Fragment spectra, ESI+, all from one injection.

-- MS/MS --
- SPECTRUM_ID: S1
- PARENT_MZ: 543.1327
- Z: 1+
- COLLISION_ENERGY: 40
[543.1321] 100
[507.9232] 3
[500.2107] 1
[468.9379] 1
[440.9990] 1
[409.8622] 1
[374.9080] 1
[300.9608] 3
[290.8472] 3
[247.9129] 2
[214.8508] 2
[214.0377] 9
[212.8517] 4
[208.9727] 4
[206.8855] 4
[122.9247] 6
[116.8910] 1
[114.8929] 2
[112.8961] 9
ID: Ion formula probably C21H28NaO15+. A better scan would help confirm this. RT 75 s.

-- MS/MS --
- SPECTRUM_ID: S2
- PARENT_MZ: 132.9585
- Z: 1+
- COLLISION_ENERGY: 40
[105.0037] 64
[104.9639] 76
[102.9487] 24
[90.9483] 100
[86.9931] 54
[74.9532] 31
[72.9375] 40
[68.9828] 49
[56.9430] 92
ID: Likely inorganic or metal-containing ion. (p = 0.80) The spectrum may be mixed. RT 72 s.

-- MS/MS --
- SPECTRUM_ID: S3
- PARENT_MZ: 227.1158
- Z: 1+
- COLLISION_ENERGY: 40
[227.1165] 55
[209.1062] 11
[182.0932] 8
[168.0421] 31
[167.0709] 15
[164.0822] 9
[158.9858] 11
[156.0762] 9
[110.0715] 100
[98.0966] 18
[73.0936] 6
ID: The ion is C9H20KN2O2+. Another ion of the same compound would help confirm this. RT 75 s.

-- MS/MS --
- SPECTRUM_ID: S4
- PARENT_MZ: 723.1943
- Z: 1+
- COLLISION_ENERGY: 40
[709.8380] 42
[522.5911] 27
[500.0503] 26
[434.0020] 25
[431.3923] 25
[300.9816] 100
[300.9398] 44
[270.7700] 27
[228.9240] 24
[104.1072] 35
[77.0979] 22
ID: Ion formula probably C24H44KO22+. Another ion of the same compound would help confirm this. (p = 0.57). RT 79 s.
Annotated peaks: 300.9816 = C5H10KO12+; 228.9240 = CH2KO11+

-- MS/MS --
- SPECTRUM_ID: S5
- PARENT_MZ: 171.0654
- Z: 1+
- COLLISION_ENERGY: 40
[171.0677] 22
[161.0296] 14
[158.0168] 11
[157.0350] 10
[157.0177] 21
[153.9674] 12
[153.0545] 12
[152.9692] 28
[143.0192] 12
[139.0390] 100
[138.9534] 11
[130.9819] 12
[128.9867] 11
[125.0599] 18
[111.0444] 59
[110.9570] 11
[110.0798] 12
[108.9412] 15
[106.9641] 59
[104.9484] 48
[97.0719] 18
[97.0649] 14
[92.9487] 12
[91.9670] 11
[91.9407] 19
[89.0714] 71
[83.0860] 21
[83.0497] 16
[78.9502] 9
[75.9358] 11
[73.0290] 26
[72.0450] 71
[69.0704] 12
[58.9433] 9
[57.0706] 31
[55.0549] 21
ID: Ion formula probably C8H11O4+. Another ion of the same compound would help confirm this. The spectrum may be mixed. RT 72 s.

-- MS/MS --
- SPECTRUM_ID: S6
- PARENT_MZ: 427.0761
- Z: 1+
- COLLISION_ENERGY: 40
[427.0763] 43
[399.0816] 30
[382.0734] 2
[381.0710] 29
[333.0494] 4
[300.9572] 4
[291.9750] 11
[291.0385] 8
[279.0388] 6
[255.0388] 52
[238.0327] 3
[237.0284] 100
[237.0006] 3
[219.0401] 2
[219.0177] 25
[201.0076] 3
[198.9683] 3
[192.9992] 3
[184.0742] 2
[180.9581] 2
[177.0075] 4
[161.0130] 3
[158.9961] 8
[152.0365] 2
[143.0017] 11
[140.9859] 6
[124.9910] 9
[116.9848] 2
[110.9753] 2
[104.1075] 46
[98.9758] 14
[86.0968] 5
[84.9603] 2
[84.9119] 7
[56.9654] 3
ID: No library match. Formula: undetermined. Precursor loses CO to 399.0816, CH2O2 to 381.0710. Low-mass fragments fit 104.1075 C5H14NO+. RT 78 s.

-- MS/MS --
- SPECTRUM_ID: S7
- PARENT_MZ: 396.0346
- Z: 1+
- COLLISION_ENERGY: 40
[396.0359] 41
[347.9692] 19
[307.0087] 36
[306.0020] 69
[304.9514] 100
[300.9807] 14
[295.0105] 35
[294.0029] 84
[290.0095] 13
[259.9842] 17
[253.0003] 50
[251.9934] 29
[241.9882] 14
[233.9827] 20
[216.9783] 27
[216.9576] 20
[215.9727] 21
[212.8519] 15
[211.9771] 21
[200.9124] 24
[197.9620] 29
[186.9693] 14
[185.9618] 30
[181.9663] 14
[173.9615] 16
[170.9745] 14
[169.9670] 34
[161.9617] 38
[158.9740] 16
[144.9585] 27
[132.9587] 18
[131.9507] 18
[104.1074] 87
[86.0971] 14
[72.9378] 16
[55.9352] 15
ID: Likely inorganic or metal-containing ion. (p = 0.80) The spectrum may be mixed. RT 79 s.

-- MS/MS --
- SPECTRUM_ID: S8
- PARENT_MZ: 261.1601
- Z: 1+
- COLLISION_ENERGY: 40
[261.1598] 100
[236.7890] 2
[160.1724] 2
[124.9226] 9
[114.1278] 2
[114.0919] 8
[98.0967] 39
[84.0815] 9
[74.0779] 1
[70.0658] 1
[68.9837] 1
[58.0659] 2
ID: Likely formula C15H20N2O2 ([M+H]+, ion C15H21N2O2+). (p = 0.85). RT 73 s.
Chance of each structure for C15H20N2O2 [M+H]+: Baptifoline, O=c1cccc2n1CC1CC2CN2CCC(O)CC12, p=0.06; O=c1cccc2n1CC1CC2CN2CCCCC12O, p=0.06; none of these, p=0.88
Annotated peaks: 261.1598 = C15H21N2O2+ precursor; 114.1278 = C7H16N+; 114.0919 = C6H12NO+; 98.0967 = C6H12N+; 84.0815 = C5H10N+; 58.0659 = C3H8N+

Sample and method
Organism or sample type: Triticum aestivum
Instrument: Thermo Q Exactive HF-X Orbitrap
Extract: 80% methanol
Strain: Zhengmai 7698
Material: grain
Method: positive polarity, C18
Sample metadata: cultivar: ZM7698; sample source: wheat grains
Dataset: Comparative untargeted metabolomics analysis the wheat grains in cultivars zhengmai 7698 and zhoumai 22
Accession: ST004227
